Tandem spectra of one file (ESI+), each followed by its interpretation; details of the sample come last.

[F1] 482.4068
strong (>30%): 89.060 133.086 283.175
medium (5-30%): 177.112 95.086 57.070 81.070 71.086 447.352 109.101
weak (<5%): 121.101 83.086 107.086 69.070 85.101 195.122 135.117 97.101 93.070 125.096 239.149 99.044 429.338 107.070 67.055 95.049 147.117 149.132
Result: Likely formula C25H52O7 ([M+NH4]+, ion C25H56NO7+). Retention time: 335 s.
Candidates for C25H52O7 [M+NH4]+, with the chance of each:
- CCCCCCCCCCCCCOCCOCCOCCOCCOCCOCCO (0.13)
- CCCCCCCCCCCC(C)OCCOCCOCCOCCOCCOCCO (in silico) (0.07)
- none of these (0.80)
Fragment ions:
- m/z 57.070 C4H9+
- m/z 69.070 C5H9+
- m/z 71.086 C5H11+
- m/z 81.070 C6H9+
- m/z 83.086 C6H11+
- m/z 95.086 C7H11+
- m/z 107.086 C8H11+
- m/z 109.101 C8H13+
- m/z 283.175 C12H27O7+

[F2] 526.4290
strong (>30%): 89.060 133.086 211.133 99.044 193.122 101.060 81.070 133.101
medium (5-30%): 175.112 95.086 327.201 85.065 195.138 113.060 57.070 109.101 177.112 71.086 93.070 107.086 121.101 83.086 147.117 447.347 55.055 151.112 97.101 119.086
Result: Likely formula C27H56O8 ([M+NH4]+, ion C27H60NO8+). Class: Organooxygen compounds. This scan alone may not settle the call. Retention time: 335 s.
Candidates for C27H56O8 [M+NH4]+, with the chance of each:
- CCCCCCCCCCCCCOCCOCCOCCOCCOCCOCCOCCO (0.15)
- CCCCCCCCCCCC(C)OCCOCCOCCOCCOCCOCCOCCO (in silico) (0.08)
- none of these (0.77)
Fragment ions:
- m/z 55.055 C4H7+
- m/z 57.070 C4H9+
- m/z 71.086 C5H11+
- m/z 81.070 C6H9+
- m/z 83.086 C6H11+
- m/z 85.065 C5H9O+
- m/z 93.070 C7H9+
- m/z 95.086 C7H11+
- m/z 97.101 C7H13+
- m/z 99.044 C5H7O2+
- m/z 101.060 C5H9O2+
- m/z 107.086 C8H11+
- m/z 109.101 C8H13+
- m/z 113.060 C6H9O2+
- m/z 119.086 C9H11+
- m/z 147.117 C11H15+
- m/z 151.112 C10H15O+
- m/z 175.112 C12H15O+
- m/z 193.122 C12H17O2+
- m/z 195.138 C12H19O2+
- m/z 211.133 C12H19O3+
- m/z 327.201 C14H31O8+

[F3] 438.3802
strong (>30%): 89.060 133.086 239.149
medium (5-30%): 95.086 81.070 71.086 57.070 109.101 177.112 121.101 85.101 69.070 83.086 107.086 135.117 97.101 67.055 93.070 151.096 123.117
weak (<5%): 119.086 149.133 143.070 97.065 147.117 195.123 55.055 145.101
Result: Best ion formula, uncertain: C23H52NO6+. Retention time: 336 s.
Candidates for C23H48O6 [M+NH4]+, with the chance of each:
- 2-[2-[2-[2-(2-tridecoxyethoxy)ethoxy]ethoxy]ethoxy]ethanol, CCCCCCCCCCCCCOCCOCCOCCOCCOCCO (0.43)
- none of these (0.57)
Fragment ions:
- m/z 57.070 C4H9+
- m/z 67.055 C5H7+
- m/z 69.070 C5H9+
- m/z 71.086 C5H11+
- m/z 81.070 C6H9+
- m/z 83.086 C6H11+
- m/z 85.101 C6H13+
- m/z 93.070 C7H9+
- m/z 95.086 C7H11+
- m/z 97.065 C6H9O+
- m/z 97.101 C7H13+
- m/z 107.086 C8H11+
- m/z 109.101 C8H13+
- m/z 119.086 C9H11+
- m/z 123.117 C9H15+
- m/z 135.117 C10H15+
- m/z 143.070 C7H11O3+
- m/z 147.117 C11H15+
- m/z 149.133 C11H17+
- m/z 151.096 C6H15O4+
- m/z 195.123 C8H19O5+
- m/z 239.149 C10H23O6+

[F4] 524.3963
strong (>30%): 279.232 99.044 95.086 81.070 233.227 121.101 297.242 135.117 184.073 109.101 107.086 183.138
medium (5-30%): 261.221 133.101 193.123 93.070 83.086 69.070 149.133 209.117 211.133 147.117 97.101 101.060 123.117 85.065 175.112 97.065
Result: Ranked ion formulas (unconfirmed): C30H54NO6+ (score 0.45, explains 100%). Small ions: 149.133 C11H17+, 147.117 C11H15+, 135.117 C10H15+, 123.117 C9H15+, 109.101 C8H13+, 107.086 C8H11+, 97.101 C7H13+, 95.086 C7H11+, 93.070 C7H9+, 83.086 C6H11+, 81.070 C6H9+, 69.070 C5H9+. Retention time: 339 s.

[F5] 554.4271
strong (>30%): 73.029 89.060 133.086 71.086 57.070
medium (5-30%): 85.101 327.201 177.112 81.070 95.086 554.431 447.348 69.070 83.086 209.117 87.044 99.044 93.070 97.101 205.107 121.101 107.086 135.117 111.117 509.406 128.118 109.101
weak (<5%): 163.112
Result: Likely formula C28H56O9 ([M+NH4]+, ion C28H60NO9+). This scan alone may not settle the call. Retention time: 339 s.
Candidates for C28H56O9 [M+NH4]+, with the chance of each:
- CCCCCCCCCCCCCC(=O)OCCOCCOCCOCCOCCOCCOCCO (0.23)
- none of these (0.77)
Fragment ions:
- m/z 57.070 C4H9+
- m/z 69.070 C5H9+
- m/z 71.086 C5H11+
- m/z 73.029 C3H5O2+
- m/z 81.070 C6H9+
- m/z 83.086 C6H11+
- m/z 85.101 C6H13+
- m/z 87.044 C4H7O2+
- m/z 89.060 C4H9O2+
- m/z 93.070 C7H9+
- m/z 95.086 C7H11+
- m/z 97.101 C7H13+
- m/z 99.044 C5H7O2+
- m/z 107.086 C8H11+
- m/z 109.101 C8H13+
- m/z 111.117 C8H15+
- m/z 135.117 C10H15+
- m/z 163.112 C11H15O+
- m/z 177.112 C8H17O4+
- m/z 205.107 C9H17O5+
- m/z 209.117 C12H17O3+
- m/z 327.201 C14H31O8+
- m/z 509.406 C27H57O8+ (loss of CH3NO)
- m/z 554.431 C28H60NO9+ (precursor)

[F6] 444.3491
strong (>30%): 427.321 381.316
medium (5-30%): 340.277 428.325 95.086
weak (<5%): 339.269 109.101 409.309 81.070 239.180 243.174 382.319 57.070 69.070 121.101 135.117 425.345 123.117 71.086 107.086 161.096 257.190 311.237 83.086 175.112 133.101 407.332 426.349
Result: Ranked ion formulas (unconfirmed): C28H46NO3+ (score 0.67, explains 87%). If C28H46NO3+: peaks explained: 427.321 C28H43O3+, 409.309 C28H41O2+, 381.316 C27H41O+, 339.269 C24H35O+, 109.101 C8H13+, 95.086 C7H11+, 81.070 C6H9+. Mass differences fit NH3 to 427.321. Retention time: 341 s.

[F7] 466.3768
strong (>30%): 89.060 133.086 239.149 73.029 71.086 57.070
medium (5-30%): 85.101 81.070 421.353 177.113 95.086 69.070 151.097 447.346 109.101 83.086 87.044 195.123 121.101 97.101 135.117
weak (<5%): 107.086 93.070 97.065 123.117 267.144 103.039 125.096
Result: Best ion formula, uncertain: C24H52NO7+. This scan alone may not settle the call. Retention time: 341 s.
Candidates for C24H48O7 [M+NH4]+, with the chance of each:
- CCCCCCCCCCCCCC(=O)OCCOCCOCCOCCOCCO (0.04)
- CCCCCCCCCCCCCOCCOCCOCCOCCOCCOC=O (in silico) (0.04)
- CCCCCCCCCCCCOCCOCCOCCOCCOCCOC(C)=O (0.03)
- none of these (0.89)
Fragment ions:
- m/z 57.070 C4H9+
- m/z 69.070 C5H9+
- m/z 71.086 C5H11+
- m/z 73.029 C3H5O2+
- m/z 81.070 C6H9+
- m/z 83.086 C6H11+
- m/z 85.101 C6H13+
- m/z 87.044 C4H7O2+
- m/z 93.070 C7H9+
- m/z 95.086 C7H11+
- m/z 97.065 C6H9O+
- m/z 97.101 C7H13+
- m/z 107.086 C8H11+
- m/z 109.101 C8H13+
- m/z 123.117 C9H15+
- m/z 135.117 C10H15+
- m/z 151.097 C6H15O4+
- m/z 195.123 C8H19O5+
- m/z 239.149 C10H23O6+
- m/z 421.353 C23H49O6+ (loss of CH3NO)

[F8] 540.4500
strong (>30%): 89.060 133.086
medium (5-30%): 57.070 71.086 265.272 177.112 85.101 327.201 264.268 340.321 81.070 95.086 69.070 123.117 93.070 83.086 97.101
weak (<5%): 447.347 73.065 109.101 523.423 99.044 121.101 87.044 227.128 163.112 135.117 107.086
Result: Likely formula C28H58O8 ([M+NH4]+, ion C28H62NO8+). Class: Organooxygen compounds. This scan alone may not settle the call. Retention time: 342 s.
Candidates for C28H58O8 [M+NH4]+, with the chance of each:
- CCCCCCCCCCCCCCOCCOCCOCCOCCOCCOCCOCCO (0.32)
- none of these (0.68)
Fragment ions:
- m/z 57.070 C4H9+
- m/z 69.070 C5H9+
- m/z 71.086 C5H11+
- m/z 73.065 C4H9O+
- m/z 81.070 C6H9+
- m/z 83.086 C6H11+
- m/z 85.101 C6H13+
- m/z 87.044 C4H7O2+
- m/z 93.070 C7H9+
- m/z 95.086 C7H11+
- m/z 97.101 C7H13+
- m/z 99.044 C5H7O2+
- m/z 109.101 C8H13+
- m/z 123.117 C9H15+
- m/z 227.128 C12H19O4+
- m/z 264.268 C18H34N+
- m/z 327.201 C14H31O8+
- m/z 523.423 C28H59O8+ (loss of NH3)

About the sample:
Species: Homo sapiens
Instrument: Q Exactive
Clinical group: healthy
Material: vagina
Method: C18 positive ESI, Q Exactive
Extract: ethanol-water (9:1)
Project: Amerindians UrbanizationGradient
Tags: feces, urine, skin, urban
